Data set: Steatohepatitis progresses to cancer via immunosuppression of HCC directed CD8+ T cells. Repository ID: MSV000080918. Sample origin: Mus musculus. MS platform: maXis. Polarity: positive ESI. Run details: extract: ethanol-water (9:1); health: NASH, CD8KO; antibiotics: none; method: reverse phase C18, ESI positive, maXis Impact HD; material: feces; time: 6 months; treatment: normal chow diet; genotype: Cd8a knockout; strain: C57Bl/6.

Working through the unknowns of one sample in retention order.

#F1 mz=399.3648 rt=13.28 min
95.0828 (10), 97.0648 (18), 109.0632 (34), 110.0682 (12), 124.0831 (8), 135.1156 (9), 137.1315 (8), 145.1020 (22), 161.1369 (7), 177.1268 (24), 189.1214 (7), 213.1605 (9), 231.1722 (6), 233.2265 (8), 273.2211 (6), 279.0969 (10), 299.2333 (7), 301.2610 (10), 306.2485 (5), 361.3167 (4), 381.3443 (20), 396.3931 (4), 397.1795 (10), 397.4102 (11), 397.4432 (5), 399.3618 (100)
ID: Ion formula probably C28H47O+. This scan alone may not settle the call.

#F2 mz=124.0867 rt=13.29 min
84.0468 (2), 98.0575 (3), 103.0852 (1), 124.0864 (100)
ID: Composition C6H10N3+; not identified further. This scan alone may not settle the call.

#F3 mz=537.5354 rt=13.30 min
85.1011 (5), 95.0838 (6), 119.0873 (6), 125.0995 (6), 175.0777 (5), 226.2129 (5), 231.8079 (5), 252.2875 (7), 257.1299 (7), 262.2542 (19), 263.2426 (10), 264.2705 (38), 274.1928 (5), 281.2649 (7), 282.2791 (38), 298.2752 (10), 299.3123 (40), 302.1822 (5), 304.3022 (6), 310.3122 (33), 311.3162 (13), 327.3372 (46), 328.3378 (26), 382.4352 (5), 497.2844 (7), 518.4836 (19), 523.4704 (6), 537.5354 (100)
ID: Peaks explained: 327.3372 C20H43N2O+, 264.2705 C18H34N+. Ion formula probably C34H69N2O2+.

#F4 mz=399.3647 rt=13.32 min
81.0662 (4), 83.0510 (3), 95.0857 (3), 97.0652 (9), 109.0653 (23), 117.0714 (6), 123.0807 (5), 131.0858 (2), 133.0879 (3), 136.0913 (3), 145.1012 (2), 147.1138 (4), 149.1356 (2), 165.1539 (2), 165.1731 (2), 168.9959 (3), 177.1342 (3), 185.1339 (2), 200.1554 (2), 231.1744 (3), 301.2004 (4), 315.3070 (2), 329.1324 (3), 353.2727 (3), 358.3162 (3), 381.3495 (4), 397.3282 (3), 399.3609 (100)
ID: Peaks explained: 109.0653 C7H9O+, 97.0652 C6H9O+. Ion C28H47O+, likely [M+H]+ of C28H46O; structure open. Class: Steroids and steroid derivatives.
Structure candidates for C28H46O [M+H]+, most likely first: CCC(C)CCCC(C)C1CCC2C3CCC4=CC(=O)CCC4(C)C3CCC12C, p=0.21 | campest-4-en-3-one, CC(C)C(C)CCC(C)C1CCC2C3CCC4=CC(=O)CCC4(C)C3CCC12C, p=0.09 | CC(C)CCCC(C)C1CCC2C3C(C)CC4=CC(=O)CCC4(C)C3CCC12C, p=0.05 | CCC(CCCC(C)C)C1CCC2C3CCC4=CC(=O)CCC4(C)C3CCC12C, p=0.04 | none of these, p=0.61

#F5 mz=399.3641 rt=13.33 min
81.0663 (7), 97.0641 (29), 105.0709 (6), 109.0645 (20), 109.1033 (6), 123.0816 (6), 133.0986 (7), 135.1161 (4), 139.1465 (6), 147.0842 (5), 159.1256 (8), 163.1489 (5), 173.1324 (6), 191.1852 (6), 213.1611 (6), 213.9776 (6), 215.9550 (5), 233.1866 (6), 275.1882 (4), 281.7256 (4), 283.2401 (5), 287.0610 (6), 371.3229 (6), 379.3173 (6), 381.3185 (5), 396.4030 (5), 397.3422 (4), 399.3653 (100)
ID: Composition C28H47O+; not identified further. This scan alone may not settle the call.

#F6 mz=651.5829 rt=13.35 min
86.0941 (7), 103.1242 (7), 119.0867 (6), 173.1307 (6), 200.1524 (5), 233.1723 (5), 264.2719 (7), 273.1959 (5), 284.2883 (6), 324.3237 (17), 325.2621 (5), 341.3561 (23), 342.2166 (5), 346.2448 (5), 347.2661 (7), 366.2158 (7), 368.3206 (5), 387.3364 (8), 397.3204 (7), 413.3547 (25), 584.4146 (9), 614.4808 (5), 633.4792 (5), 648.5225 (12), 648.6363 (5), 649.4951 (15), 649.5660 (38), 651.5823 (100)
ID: Small ions: 119.0867 C9H11+, 103.1242 C5H15N2+.

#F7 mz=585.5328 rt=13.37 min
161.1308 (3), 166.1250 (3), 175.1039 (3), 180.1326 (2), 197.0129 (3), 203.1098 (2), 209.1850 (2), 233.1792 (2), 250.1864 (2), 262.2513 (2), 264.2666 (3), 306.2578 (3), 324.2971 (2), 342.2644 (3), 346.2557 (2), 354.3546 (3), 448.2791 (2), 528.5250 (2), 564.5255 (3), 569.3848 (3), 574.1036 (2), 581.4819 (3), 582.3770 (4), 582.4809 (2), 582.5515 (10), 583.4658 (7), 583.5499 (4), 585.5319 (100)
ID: Composition C36H70N2NaO2+; not identified further. This ion alone may not settle the call.

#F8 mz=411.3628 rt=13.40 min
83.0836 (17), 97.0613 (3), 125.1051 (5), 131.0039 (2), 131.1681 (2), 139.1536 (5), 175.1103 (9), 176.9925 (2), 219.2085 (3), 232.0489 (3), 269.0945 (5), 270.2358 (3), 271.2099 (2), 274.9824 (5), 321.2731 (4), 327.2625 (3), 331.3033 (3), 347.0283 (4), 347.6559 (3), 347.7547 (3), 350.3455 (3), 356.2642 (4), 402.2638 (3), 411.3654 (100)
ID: Composition C29H47O+; not identified further. This scan alone may not settle the call.

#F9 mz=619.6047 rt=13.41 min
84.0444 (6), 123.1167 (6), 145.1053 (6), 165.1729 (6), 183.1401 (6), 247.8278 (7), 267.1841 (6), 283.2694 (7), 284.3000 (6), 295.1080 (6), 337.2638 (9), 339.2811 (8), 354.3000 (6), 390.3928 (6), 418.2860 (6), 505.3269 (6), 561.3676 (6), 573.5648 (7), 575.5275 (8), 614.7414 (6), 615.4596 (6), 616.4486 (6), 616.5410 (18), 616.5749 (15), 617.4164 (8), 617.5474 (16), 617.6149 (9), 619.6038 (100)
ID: Precursor loses C2H6O to 573.5648. Small ions: 84.0444 C4H6NO+.

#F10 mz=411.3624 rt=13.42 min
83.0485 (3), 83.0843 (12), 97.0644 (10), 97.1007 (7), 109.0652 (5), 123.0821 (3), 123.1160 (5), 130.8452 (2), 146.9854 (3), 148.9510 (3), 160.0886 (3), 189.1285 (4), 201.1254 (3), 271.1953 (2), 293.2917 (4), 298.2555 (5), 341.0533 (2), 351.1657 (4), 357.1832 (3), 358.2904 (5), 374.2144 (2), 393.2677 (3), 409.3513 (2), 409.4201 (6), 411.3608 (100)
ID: Composition C29H47O+; not identified further. This scan alone may not settle the call.

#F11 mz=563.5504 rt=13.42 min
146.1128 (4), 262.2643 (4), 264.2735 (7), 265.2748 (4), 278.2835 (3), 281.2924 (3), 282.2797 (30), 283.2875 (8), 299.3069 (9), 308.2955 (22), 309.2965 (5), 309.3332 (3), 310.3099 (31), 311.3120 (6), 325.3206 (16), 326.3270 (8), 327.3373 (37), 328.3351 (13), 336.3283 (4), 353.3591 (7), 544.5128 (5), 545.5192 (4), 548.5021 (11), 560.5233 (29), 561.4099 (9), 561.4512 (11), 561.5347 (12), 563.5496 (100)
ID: Composition C36H71N2O2+; not identified further. This scan alone may not settle the call.

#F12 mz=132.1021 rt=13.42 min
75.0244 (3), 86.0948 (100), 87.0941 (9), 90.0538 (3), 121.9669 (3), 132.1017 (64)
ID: Composition C6H14NO2+; not identified further. This scan alone may not settle the call.

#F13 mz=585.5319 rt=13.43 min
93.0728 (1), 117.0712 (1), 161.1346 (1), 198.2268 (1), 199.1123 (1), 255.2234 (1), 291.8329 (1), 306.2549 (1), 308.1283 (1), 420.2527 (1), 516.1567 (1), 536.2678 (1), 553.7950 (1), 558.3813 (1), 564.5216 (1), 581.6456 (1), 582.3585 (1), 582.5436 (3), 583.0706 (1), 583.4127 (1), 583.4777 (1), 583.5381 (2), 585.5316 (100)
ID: Composition C36H70N2NaO2+; not identified further. This ion alone may not settle the call.

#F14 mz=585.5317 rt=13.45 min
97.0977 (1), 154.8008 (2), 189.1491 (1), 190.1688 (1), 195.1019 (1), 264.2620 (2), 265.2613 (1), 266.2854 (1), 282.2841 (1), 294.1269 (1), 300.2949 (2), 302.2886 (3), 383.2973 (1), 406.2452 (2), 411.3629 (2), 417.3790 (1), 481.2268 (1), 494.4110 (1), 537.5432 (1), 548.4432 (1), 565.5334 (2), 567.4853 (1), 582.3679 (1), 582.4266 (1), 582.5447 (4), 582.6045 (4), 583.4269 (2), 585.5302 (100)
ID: Composition C36H70N2NaO2+; not identified further. This ion alone may not settle the call.

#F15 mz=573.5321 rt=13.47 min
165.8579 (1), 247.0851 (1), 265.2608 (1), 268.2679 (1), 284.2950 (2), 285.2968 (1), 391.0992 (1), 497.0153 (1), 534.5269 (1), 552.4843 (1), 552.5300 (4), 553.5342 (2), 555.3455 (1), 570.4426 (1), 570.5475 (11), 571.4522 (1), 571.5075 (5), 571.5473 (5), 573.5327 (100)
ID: Reads as inorganic or metal-containing ion.
